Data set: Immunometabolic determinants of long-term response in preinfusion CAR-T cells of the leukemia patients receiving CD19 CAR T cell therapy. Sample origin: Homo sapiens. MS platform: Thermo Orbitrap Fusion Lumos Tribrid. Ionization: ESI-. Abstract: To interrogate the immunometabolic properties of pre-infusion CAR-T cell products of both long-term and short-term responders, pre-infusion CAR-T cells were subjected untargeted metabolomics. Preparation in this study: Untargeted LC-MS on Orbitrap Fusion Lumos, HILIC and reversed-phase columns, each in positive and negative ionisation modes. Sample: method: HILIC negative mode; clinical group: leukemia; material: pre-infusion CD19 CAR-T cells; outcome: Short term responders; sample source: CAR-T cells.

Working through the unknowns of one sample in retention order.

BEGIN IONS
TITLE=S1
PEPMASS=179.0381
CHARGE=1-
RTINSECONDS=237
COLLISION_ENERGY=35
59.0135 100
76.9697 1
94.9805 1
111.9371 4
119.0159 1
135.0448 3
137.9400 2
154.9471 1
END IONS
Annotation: Ion formula probably C6H11O4S-.
Peaks:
  59.0135 = C2H3O2- (loss of C4H8O2S)

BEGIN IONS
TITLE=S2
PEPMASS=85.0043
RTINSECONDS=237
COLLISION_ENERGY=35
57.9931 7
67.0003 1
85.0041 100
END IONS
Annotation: Likely formula C2H2N2O2 ([M-H]-, ion C2HN2O2-). A better scan would help confirm this.
Peaks:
  57.9931 = CNO2- (loss of HCN)
  85.0041 = C2HN2O2- precursor
Possible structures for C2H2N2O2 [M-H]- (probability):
  1-cyano-N-hydroxyformamide, N#CC(=O)NO 43%
  Furoxan, [O-][n+]1ccno1 6%
  other 51%

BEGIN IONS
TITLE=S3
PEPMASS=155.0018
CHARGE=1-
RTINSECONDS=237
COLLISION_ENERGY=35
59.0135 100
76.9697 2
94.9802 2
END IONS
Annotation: Ion formula probably C3H7O5S-. This spectrum alone may not be enough to confirm it.
Peaks:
  59.0135 = C2H3O2- (loss of CH4O3S)
Possible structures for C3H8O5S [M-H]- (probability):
  LLQ, O=S(=O)(O)CC(O)CO 45%
  2,2-dihydroxypropane-1-sulfonic acid, CC(O)(O)CS(=O)(=O)O 3%
  other 52%

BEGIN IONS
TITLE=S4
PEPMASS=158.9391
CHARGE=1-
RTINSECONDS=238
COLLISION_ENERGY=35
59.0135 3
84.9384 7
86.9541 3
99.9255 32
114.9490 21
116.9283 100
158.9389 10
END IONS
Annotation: Reads as inorganic or metal-containing ion.

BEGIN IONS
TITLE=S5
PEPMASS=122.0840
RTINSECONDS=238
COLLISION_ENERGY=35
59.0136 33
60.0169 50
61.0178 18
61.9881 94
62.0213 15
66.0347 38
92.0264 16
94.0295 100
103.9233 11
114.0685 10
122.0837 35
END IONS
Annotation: Low-mass fragments fit 66.0347 C4H4N-.

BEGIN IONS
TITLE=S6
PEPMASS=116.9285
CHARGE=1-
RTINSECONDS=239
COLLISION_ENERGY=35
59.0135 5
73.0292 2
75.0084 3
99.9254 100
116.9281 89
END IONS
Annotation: Reads as inorganic or metal-containing ion. A better scan would help confirm this.

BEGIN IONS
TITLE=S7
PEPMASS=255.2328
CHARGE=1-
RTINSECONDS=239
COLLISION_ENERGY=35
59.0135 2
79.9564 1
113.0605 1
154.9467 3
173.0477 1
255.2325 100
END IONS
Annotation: Ion formula probably C16H31O2-.

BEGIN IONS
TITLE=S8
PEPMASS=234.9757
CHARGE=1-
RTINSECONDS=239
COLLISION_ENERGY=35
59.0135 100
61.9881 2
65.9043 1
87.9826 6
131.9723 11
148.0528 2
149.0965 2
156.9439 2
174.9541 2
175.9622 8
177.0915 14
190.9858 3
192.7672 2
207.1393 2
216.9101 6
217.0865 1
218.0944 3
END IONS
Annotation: Low-mass fragments fit 59.0135 C2H3O2-. Formula candidates: C6H4ClN2O6- (52% of fragment height).

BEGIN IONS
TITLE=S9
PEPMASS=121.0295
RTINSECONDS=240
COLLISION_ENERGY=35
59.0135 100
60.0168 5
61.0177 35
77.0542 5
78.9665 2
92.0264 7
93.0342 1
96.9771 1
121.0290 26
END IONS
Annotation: Likely formula C7H6O2 ([M-H]-, ion C7H5O2-).

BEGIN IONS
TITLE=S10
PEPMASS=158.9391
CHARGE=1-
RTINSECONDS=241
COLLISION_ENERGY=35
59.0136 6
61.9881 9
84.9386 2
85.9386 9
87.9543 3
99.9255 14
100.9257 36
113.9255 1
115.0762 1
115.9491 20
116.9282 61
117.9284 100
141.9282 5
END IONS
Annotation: Reads as inorganic or metal-containing ion.

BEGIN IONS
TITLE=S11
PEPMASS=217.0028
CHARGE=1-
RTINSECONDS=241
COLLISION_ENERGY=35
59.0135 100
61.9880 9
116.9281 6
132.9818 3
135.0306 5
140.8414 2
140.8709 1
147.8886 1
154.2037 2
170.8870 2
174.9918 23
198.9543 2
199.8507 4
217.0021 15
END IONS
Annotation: Precursor loses C2H2O to 174.9918. Low-mass fragments fit 135.0306 C5H3N4O-, 59.0135 C2H3O2-.

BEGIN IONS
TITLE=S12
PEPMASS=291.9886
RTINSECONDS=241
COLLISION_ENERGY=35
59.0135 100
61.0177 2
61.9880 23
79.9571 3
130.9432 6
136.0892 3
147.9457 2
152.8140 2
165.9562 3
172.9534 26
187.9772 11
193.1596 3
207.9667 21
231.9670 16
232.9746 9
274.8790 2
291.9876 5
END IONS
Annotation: Precursor loses C2H4O2 to 231.9670. Low-mass fragments fit 59.0135 C2H3O2-. Formula candidates: C7H6N3O8S- (60% of fragment height).

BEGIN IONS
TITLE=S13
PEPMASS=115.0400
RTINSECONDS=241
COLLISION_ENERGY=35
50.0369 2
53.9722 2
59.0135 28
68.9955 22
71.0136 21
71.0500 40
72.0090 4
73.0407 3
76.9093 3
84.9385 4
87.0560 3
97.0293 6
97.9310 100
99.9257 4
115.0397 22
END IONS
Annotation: Ion formula C5H7O3-; adduct and structure open. The spectrum may be mixed.

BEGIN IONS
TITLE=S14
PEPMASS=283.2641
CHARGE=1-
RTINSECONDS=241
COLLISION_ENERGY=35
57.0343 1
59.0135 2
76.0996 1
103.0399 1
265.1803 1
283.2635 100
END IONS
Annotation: Ion formula C18H35O2-; adduct and structure open.

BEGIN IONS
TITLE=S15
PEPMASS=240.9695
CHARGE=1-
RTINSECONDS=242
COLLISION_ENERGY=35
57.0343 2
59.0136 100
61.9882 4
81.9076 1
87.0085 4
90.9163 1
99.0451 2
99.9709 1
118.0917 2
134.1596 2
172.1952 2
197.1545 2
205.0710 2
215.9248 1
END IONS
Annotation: Formula candidates: C5H6ClN2O5S- (54% of fragment height).
